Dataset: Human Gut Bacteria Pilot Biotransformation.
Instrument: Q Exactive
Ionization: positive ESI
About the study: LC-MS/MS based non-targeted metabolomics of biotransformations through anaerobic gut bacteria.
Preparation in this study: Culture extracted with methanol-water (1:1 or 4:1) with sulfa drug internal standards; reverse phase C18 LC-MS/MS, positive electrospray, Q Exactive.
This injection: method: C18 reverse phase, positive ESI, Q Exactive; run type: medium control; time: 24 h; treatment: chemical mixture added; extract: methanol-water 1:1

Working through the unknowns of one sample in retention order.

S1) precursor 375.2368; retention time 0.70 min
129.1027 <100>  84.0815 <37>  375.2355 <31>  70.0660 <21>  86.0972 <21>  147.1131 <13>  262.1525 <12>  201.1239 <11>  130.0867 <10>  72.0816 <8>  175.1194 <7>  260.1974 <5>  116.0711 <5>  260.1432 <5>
Ion formula probably C15H31N6O5+.
Peaks:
- 375.2355 C15H31N6O5+ precursor
- 262.1525 C9H20N5O4+
- 260.1974 C12H26N3O3+
- 201.1239 C9H17N2O3+
- 175.1194 C6H15N4O2+
- 147.1131 C6H15N2O2+
- 130.0867 C6H12NO2+
- 129.1027 C6H13N2O+
- 116.0711 C5H10NO2+
- 86.0972 C5H12N+
- 84.0815 C5H10N+
- 72.0816 C4H10N+
- 70.0660 C4H8N+

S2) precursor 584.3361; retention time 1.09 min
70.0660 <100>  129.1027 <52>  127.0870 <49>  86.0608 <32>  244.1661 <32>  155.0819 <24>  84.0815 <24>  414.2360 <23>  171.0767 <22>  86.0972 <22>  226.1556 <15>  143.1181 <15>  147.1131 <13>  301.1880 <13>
Low-mass fragments fit 171.0767 C7H11N2O3+, 155.0819 C7H11N2O2+, 147.1131 C6H15N2O2+, 143.1181 C7H15N2O+, 129.1027 C6H13N2O+, 127.0870 C6H11N2O+, 86.0972 C5H12N+, 86.0608 C4H8NO+, 84.0815 C5H10N+. Often a marker: 86.0972 (leucine or isoleucine immonium), 84.0815 (lysine or pipecolate immonium); isomers are possible. Formula: undetermined. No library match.

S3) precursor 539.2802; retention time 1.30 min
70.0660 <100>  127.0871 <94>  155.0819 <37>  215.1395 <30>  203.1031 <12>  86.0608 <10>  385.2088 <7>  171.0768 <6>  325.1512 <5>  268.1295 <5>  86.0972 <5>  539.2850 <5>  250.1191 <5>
Low-mass fragments fit 171.0768 C7H11N2O3+, 155.0819 C7H11N2O2+, 127.0871 C6H11N2O+, 86.0608 C4H8NO+. Formula: undetermined. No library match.
